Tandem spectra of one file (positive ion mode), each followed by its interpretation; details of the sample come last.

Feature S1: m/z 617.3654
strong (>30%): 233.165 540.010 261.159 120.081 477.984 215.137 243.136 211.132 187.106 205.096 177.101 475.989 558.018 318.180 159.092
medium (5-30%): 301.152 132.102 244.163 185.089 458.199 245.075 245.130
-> By mass alone: 132.102 C6H14NO2+, 120.081 C8H10N+. Often a marker: 120.081 (phenylalanine immonium); isomers are possible. Formula: undetermined. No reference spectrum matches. Eluted at 3.9 min.

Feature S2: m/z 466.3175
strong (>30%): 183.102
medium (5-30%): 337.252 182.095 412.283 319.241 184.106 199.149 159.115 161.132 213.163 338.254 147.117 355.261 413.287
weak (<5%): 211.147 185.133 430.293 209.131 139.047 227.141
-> [M+H]+ of C26H43NO6; probably glycohyocholic acid, CC(CCC(=O)NCC(=O)O)C1CCC2C3C(O)C(O)C4CC(O)CCC4(C)C3CCC12C or a near isomer. Eluted at 4.4 min.
Fragment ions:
430.293 C26H40NO4+ (2 H2O lost)
412.283 C26H38NO3+ (3 H2O lost)
355.261 C24H35O2+
337.252 C24H33O+
319.241 C24H31+
227.141 C16H19O+
213.163 C16H21+
211.147 C16H19+
209.131 C16H17+
185.133 C14H17+
183.102 C10H15O3+
182.095 C13H12N+
161.132 C12H17+
159.115 C12H15+
147.117 C11H15+
Ranked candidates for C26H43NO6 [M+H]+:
glycohyocholic acid, CC(CCC(=O)NCC(=O)O)C1CCC2C3C(O)C(O)C4CC(O)CCC4(C)C3CCC12C: 18%
CC(CCC(=O)NCC(=O)O)C1CCC2C3(O)CCC4CC(O)CCC4(C)C3CC(O)C12C: 4%
none of these: 78%

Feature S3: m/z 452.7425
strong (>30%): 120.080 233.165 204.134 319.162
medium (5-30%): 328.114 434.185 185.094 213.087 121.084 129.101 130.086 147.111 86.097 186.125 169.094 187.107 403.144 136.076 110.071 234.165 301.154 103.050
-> By mass alone: 136.076 C8H10NO+, 120.080 C8H10N+, 103.050 C3H7N2O2+, 86.097 C5H12N+. Often a marker: 120.080 (phenylalanine immonium); isomers are possible. Formula: undetermined. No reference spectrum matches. Eluted at 3.3 min.

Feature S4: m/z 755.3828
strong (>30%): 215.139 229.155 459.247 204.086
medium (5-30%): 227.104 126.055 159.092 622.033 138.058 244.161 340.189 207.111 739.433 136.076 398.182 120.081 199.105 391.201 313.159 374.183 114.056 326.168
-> By mass alone: 136.076 C8H10NO+, 120.081 C8H10N+. Formula: undetermined. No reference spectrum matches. Eluted at 3.7 min.

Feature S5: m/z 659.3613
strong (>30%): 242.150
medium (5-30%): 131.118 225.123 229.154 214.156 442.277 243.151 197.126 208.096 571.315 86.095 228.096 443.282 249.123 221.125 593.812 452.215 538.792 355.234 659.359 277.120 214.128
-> By mass alone: 131.118 C6H15N2O+, 86.095 C5H12N+. Formula: undetermined. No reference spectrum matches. Eluted at 3.5 min.

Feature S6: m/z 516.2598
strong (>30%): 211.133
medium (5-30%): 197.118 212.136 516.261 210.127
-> Ion formula probably C28H38NO8+. This scan alone may not settle the call. Eluted at 4.3 min.
Fragment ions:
516.261 C28H38NO8+ precursor
211.133 C12H19O3+
210.127 C15H16N+
197.118 C11H17O3+

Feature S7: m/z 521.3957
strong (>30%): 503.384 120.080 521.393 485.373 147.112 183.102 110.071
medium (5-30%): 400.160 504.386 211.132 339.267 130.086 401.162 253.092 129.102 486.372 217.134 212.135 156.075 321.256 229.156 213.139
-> [M+H]+ of C30H52N2O5; probably Lys-CDCA, CC(CCC(=O)NC(CCCCN)C(=O)O)C1CCC2C3C(O)CC4CC(O)CCC4(C)C3CCC12C or a near isomer. Class: Steroids and steroid derivatives. Eluted at 4.3 min.
Fragment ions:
521.393 C30H53N2O5+ precursor
503.384 C30H51N2O4+ (H2O lost)
485.373 C30H49N2O3+ (2 H2O lost)
253.092 C12H15NO5+•
217.134 C13H17N2O+
211.132 C12H19O3+
183.102 C10H15O3+
147.112 C6H15N2O2+
130.086 C6H12NO2+
129.102 C6H13N2O+
120.080 C8H10N+

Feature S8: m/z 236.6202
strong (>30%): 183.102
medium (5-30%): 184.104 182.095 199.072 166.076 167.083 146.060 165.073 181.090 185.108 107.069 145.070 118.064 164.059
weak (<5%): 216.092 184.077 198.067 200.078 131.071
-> Formula: undetermined. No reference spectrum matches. Eluted at 4.2 min.

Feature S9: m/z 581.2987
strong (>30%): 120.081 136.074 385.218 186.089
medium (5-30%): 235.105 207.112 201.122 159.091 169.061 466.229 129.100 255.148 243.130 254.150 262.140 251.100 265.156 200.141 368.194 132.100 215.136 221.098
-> By mass alone: 159.091 C10H11N2+, 120.081 C8H10N+. Often a marker: 159.091 (tryptophan immonium), 120.081 (phenylalanine immonium); isomers are possible. Formula: undetermined. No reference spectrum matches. Eluted at 3.3 min.

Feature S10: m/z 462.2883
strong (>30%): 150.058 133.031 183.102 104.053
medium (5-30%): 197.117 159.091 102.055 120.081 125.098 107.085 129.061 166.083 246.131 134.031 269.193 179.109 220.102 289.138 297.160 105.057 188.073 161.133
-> Ion formula probably C23H44NO6S+. This scan alone may not settle the call. Eluted at 3.9 min.
Fragment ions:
269.193 C16H29OS+
246.131 C15H20NS+
197.117 C11H17O3+
188.073 C8H14NO2S+
183.102 C10H15O3+
179.109 C8H19O2S+
150.058 C5H12NO2S+
133.031 C5H9O2S+
120.081 C8H10N+
107.085 C8H11+
104.053 C4H10NS+
102.055 C4H8NO2+

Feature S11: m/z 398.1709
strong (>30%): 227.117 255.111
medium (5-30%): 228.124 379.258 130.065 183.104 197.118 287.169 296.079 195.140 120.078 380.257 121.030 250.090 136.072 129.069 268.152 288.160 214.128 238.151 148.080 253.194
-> C21H24N3O5+; most likely C21H23N3O5 as [M+H]+. No structure assigned. This scan alone may not settle the call. Eluted at 3.7 min.
Fragment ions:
288.160 C17H22NO3+
255.111 C15H15N2O2+
228.124 C14H16N2O+•
227.117 C14H15N2O+
197.118 C11H17O3+
183.104 C13H13N+•
130.065 C9H8N+
129.069 C10H9+
Ranked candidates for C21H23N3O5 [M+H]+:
O=C(Cc1c[nH]c2ccccc12)C(=O)N1CCCC1C(=O)N1CCCC1C(=O)O (in silico): 15%
none of these: 85%

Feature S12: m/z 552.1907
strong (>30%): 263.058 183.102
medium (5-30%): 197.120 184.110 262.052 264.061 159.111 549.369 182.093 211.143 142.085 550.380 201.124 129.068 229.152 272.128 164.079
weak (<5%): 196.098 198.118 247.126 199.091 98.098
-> Ion formula probably C22H34NO15+. Eluted at 4.2 min.
Fragment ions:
272.128 C16H18NO3+
263.058 C16H9NO3+•
197.120 C14H15N+•
183.102 C10H15O3+

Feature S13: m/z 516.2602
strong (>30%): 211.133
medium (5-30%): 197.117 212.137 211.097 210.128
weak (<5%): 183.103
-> Ion formula probably C28H38NO8+. This scan alone may not settle the call. Eluted at 4.3 min.
Fragment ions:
211.133 C12H19O3+
211.097 C11H15O4+
210.128 C15H16N+
197.117 C11H17O3+

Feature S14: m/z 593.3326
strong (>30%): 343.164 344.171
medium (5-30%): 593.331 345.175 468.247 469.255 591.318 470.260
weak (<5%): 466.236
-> C33H45N4O6+; most likely C33H44N4O6 as [M+H]+. No structure assigned. Eluted at 4.2 min.
Fragment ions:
593.331 C33H45N4O6+ precursor
469.255 C28H37O6+
468.247 C26H34N3O5+
466.236 C31H32NO3+
344.171 C19H24N2O4+•
343.164 C19H23N2O4+
Ranked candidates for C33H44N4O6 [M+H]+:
CCC1=C(C)C(=O)NC1CC1=NC(=Cc2[nH]c(CC3NC(=O)C(CC)C3C)c(C)c2CCC(=O)O)C(CCC(=O)O)=C1C (in silico): 12%
CCC=C(C)C(Cc1[nH]c(C=C2N=C(CC3NC(=O)C(C)=C3CC)C(C)=C2CCC(=O)O)c(CCC(=O)O)c1C)NC=O: 4%
none of these: 84%

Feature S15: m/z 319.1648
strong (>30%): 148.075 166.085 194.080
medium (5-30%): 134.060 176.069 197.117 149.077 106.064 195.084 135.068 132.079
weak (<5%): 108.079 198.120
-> C17H23N2O4+; most likely C17H22N2O4 as [M+H]+. No structure assigned. Eluted at 3.8 min.
Fragment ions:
197.117 C11H17O3+
194.080 C10H12NO3+
176.069 C10H10NO2+
166.085 C9H12NO2+
148.075 C9H10NO+
134.060 C8H8NO+
132.079 C9H10N+
106.064 C7H8N+

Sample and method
Organism or sample type: Mus musculus
Mass spectrometer: impact
Run details: health: healthy; extract: methanol-water (1:1); material: caecum tissue; method: C18 RP-UHPLC, Bruker Maxis Impact, positive ESI
Data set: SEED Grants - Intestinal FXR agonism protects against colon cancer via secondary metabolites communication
Keywords: SEED Grants, Mouse, GNPS, Metabolomics
